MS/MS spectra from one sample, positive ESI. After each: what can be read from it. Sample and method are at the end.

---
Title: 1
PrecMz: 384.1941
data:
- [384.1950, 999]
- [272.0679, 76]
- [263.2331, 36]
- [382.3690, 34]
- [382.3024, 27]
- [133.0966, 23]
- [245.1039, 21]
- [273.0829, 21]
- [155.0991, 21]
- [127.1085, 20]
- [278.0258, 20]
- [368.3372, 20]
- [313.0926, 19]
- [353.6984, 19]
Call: Ion formula probably C24H27NNaO2+. This scan alone may not settle the call. Elutes at 315 s.

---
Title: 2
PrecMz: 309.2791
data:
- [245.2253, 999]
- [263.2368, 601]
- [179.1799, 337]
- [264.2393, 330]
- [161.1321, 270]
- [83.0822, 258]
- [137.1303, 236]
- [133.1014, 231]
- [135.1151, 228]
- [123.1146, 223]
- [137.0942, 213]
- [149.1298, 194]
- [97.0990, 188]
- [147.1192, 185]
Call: Neutral losses: C2H6O to 263.2368. Likely formula C20H36O2 ([M+H]+, ion C20H37O2+). Class: Fatty Acyls. Estimated probability 0.84. Elutes at 315 s.

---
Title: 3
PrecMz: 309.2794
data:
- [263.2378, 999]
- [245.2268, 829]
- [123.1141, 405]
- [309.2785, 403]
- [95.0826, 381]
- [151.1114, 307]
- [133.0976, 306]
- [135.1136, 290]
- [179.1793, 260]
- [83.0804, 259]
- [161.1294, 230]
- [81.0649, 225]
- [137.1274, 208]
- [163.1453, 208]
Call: Neutral losses: C2H6O to 263.2378. Ion formula C20H37O2+; adduct and structure open. This scan alone may not settle the call. Some main peaks are unassigned, so the spectrum may be mixed. Elutes at 315 s.

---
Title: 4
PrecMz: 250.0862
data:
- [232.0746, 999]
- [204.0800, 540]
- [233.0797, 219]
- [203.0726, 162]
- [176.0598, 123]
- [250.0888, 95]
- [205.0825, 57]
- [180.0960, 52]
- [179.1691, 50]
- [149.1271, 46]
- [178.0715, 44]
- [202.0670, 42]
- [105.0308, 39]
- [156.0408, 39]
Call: Neutral losses: H2O to 232.0746, CH2O2 to 204.0800. Tentatively 2-Cyano-3,3-diphenylacrylic acid, N#CC(C(=O)O)=C(c1ccccc1)c1ccccc1 (C16H11NO2, [M+H]+). Estimated probability 0.64. Elutes at 316 s.
Candidates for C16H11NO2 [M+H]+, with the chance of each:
- 2-Cyano-3,3-diphenylacrylic acid, N#CC(C(=O)O)=C(c1ccccc1)c1ccccc1 0.64
- other 0.36

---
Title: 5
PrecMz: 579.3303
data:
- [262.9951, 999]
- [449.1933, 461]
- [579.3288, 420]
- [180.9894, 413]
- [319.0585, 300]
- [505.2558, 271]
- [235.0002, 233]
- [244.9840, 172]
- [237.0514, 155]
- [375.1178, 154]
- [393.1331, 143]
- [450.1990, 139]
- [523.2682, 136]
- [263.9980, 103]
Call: Neutral losses: C4H8 to 523.2682. Ion formula probably C28H52O10P+. This ion alone may not settle the call. Elutes at 318 s.

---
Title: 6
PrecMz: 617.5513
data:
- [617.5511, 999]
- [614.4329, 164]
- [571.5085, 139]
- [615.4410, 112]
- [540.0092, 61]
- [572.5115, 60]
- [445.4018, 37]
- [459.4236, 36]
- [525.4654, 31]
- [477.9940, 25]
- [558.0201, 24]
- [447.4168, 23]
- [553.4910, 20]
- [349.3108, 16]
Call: Neutral losses: C2H6O to 571.5085. Ion formula C40H73O4+; adduct and structure open. This scan alone may not settle the call. Elutes at 318 s.

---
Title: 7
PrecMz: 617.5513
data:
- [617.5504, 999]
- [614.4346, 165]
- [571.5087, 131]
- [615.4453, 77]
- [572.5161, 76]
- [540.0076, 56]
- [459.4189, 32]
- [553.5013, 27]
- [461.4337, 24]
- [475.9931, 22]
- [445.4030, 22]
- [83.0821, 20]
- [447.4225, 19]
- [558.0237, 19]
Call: Neutral losses: C2H6O to 571.5087. Ion formula probably C40H73O4+. This ion alone may not settle the call. Elutes at 319 s.

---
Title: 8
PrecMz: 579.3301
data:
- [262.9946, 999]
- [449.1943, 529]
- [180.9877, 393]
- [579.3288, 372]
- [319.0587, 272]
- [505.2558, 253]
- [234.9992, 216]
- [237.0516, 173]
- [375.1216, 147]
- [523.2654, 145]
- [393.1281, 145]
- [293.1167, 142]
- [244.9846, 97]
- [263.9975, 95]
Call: Neutral losses: C4H8 to 523.2654. Ion formula probably C28H52O10P+. Estimated probability 0.67. Elutes at 320 s.

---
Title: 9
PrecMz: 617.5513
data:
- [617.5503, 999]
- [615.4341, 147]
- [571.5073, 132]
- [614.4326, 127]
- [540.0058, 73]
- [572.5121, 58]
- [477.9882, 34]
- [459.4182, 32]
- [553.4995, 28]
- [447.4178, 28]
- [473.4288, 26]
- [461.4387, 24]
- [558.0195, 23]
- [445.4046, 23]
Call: Neutral losses: C2H6O to 571.5073. Ion formula C40H73O4+; adduct and structure open. This scan alone may not settle the call. Elutes at 320 s.

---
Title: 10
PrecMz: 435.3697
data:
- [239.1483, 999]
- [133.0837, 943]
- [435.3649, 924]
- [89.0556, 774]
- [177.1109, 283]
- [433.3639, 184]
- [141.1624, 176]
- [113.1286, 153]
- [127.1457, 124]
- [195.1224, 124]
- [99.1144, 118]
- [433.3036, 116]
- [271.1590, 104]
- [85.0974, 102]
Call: Likely formula C24H50O6 ([M+H]+, ion C24H51O6+). This scan alone may not settle the call. Estimated probability 0.87. Elutes at 320 s.
Candidates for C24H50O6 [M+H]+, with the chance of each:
- CCCCCCCCCCCCCCOCCOCCOCCOCCOCCO 0.35
- CCCCCCCOCCOCCOCCOCCOCCOCCCCCCC 0.07
- CCCCCCCCOCCOCCOCCOCCOCCOCCCCCC 0.04
- other 0.54

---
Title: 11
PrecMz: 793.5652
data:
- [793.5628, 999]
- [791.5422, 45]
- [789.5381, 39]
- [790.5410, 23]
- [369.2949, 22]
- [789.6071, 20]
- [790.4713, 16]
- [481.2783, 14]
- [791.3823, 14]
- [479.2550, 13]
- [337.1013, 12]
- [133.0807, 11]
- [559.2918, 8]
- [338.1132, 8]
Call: Ion formula probably C40H82NaO13+. This ion alone may not settle the call. Elutes at 321 s.

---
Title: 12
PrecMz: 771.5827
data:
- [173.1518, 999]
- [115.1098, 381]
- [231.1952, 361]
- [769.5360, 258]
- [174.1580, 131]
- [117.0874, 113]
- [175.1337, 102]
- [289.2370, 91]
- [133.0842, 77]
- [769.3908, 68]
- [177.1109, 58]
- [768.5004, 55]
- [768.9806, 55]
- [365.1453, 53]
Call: Ion formula probably C40H83O13+. Estimated probability 0.68. Elutes at 321 s.
Candidates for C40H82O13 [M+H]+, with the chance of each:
- CCCCOC(C)COC(C)COC(C)COC(C)COC(C)COC(C)COC(C)COC(C)COC(C)COC(C)COC(C)COC(C)CO 0.19
- CCCCOCC(C)OCC(C)OCC(C)OCC(C)OCC(C)OCC(C)OCC(C)OCC(C)OCC(C)OCC(C)OCC(C)OCC(C)O 0.13
- CCCCOCCCOCCCOCCCOCCCOCCCOCCCOCCCOCCCOCCCOCCCOCCCOCCCO 0.12
- CCCCCCCCCCCCCCCCOCCOCCOCCOCCOCCOCCOCCOCCOCCOCCOCCOCCO 0.05
- other 0.51

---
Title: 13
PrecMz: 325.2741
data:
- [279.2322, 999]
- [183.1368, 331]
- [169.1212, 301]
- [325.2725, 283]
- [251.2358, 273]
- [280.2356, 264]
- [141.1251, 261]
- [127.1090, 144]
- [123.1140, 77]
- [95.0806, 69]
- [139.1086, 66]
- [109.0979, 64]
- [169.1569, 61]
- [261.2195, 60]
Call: Neutral losses: C2H6O to 279.2322. Fragments: 279.2322 C18H31O2+, 251.2358 C17H31O+, 183.1368 C11H19O2+, 169.1569 C11H21O+, 169.1212 C10H17O2+, 141.1251 C9H17O+. A weak lead: FA 18:2;O ethyl ester, C20H36O3, [M+H]+. Estimated probability 0.51. Elutes at 322 s.

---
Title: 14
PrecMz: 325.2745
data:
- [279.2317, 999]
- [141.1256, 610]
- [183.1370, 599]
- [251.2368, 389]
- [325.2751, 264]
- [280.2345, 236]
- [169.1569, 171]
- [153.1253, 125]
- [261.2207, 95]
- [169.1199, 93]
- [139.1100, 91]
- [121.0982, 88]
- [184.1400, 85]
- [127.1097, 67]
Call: Neutral losses: C2H6O to 279.2317. A weak lead: FA 18:2;O ethyl ester, C20H36O3, [M+H]+. Estimated probability 0.51. Elutes at 323 s.

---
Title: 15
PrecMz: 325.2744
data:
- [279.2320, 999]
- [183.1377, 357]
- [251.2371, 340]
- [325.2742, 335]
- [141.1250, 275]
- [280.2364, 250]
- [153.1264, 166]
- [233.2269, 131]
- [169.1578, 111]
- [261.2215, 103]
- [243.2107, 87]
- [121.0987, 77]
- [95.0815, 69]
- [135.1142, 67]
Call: Neutral losses: C2H6O to 279.2320. Fragments: 279.2320 C18H31O2+, 251.2371 C17H31O+, 233.2269 C17H29+, 183.1377 C11H19O2+, 153.1264 C10H17O+, 141.1250 C9H17O+. A weak lead: FA 18:2;O ethyl ester, C20H36O3, [M+H]+. Estimated probability 0.50. Elutes at 324 s.

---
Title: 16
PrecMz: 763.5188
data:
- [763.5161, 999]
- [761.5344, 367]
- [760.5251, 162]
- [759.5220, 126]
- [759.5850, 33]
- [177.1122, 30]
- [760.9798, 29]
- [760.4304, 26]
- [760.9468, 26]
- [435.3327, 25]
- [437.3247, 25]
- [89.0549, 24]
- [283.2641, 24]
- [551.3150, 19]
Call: Ion formula probably C42H77NaO8P+. This ion alone may not settle the call. Elutes at 324 s.

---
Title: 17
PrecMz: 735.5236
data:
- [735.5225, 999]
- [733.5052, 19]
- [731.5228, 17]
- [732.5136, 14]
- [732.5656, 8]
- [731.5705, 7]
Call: Ion formula probably C37H76NaO12+. This ion alone may not settle the call. Elutes at 326 s.

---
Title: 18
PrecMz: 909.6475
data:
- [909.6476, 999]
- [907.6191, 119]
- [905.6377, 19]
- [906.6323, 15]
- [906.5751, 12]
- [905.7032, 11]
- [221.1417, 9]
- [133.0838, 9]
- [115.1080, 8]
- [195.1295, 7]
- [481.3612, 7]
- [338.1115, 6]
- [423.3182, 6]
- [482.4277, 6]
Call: Ion formula probably C46H94NaO15+. This ion alone may not settle the call. Elutes at 334 s.

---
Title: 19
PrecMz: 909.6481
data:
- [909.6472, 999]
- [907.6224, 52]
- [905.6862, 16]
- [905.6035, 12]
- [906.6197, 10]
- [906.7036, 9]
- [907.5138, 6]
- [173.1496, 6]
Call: Ion formula probably C46H94NaO15+. This ion alone may not settle the call. Elutes at 335 s.

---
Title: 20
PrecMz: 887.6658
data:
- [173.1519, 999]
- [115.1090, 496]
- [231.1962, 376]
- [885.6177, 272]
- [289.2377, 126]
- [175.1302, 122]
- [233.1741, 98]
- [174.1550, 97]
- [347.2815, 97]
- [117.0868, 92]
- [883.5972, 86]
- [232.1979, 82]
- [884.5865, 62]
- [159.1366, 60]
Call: Ion formula probably C46H95O15+. Class: Organooxygen compounds. Estimated probability 0.64. Elutes at 335 s.
Candidates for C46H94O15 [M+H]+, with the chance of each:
- CCCCOCC(C)OCC(C)OCC(C)OCC(C)OCC(C)OCC(C)OCC(C)OCC(C)OCC(C)OCC(C)OCC(C)OCC(C)OCC(C)OCC(C)O 0.37
- CCCCOC(C)COC(C)COC(C)COC(C)COC(C)COC(C)COC(C)COC(C)COC(C)COC(C)COC(C)COC(C)COC(C)COC(C)CO 0.14
- other 0.49

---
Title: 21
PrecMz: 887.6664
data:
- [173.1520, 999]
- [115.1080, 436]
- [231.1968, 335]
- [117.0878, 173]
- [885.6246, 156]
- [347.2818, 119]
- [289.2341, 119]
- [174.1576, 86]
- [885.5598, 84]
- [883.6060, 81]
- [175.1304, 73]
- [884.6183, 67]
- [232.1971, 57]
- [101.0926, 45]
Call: Ion formula probably C46H95O15+. This scan alone may not settle the call. Elutes at 336 s.

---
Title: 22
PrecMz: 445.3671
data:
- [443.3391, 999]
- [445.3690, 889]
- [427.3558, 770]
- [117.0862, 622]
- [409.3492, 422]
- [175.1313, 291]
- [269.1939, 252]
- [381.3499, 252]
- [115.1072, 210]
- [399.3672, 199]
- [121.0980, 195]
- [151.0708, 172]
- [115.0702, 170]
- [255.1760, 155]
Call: Neutral losses: H2O to 427.3558, CH2O2 + H2O to 381.3499. Ion formula probably C29H49O3+. Elutes at 336 s.

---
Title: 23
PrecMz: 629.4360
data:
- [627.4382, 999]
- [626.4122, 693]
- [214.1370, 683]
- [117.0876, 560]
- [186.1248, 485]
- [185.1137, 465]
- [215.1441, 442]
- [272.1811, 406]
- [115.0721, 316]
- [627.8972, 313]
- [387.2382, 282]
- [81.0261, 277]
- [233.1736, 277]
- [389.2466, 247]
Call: Formula: undetermined. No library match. Elutes at 336 s.

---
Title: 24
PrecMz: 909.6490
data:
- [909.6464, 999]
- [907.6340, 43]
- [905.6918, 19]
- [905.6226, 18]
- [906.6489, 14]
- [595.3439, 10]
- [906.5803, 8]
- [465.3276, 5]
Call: Ion formula probably C46H94NaO15+. This ion alone may not settle the call. Elutes at 337 s.

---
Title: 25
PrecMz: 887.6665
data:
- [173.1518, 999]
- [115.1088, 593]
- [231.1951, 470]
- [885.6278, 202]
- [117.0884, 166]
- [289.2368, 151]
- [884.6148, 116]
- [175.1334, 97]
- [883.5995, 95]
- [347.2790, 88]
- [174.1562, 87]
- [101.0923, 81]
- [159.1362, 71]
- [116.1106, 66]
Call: Ion formula probably C46H95O15+. Class: Organooxygen compounds. Estimated probability 0.64. Elutes at 337 s.
Candidates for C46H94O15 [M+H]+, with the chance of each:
- CCCCOCC(C)OCC(C)OCC(C)OCC(C)OCC(C)OCC(C)OCC(C)OCC(C)OCC(C)OCC(C)OCC(C)OCC(C)OCC(C)OCC(C)O 0.37
- CCCCOC(C)COC(C)COC(C)COC(C)COC(C)COC(C)COC(C)COC(C)COC(C)COC(C)COC(C)COC(C)COC(C)COC(C)CO 0.14
- other 0.49

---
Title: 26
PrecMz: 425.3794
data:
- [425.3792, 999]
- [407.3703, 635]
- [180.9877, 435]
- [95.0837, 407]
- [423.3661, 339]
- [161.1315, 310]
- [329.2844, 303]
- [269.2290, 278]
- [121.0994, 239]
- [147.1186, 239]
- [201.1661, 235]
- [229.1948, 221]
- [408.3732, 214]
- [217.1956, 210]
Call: Ion formula probably C30H49O+. Elutes at 339 s.

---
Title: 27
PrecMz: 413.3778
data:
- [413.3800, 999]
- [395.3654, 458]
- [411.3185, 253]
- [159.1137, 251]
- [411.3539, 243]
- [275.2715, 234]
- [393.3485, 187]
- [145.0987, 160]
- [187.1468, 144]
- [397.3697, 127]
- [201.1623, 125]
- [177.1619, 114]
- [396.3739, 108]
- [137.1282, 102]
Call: Neutral losses: H2O to 395.3654. Formula: undetermined. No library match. Elutes at 341 s.

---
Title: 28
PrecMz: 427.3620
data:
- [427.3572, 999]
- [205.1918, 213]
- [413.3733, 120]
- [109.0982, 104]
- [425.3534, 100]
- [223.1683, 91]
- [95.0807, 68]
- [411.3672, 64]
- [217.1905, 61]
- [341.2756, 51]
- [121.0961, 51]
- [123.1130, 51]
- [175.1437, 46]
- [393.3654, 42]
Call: Formula: undetermined. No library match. Elutes at 341 s.

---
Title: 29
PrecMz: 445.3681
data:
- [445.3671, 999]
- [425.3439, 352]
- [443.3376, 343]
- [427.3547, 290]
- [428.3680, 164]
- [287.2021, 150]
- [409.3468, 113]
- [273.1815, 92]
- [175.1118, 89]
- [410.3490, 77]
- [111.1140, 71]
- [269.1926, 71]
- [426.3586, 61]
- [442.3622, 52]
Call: Neutral losses: H2O to 427.3547, 2 H2O to 409.3468. Assigned ions: 427.3547 C29H47O2+, 409.3468 C29H45O+, 273.1815 C18H25O2+, 175.1118 C12H15O+. Ion formula probably C29H49O3+. Elutes at 342 s.

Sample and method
Species: Homo sapiens
Acquired on: maXis
Clinical group: healthy
Material: skin
Title: DrugMetabolism
Keywords: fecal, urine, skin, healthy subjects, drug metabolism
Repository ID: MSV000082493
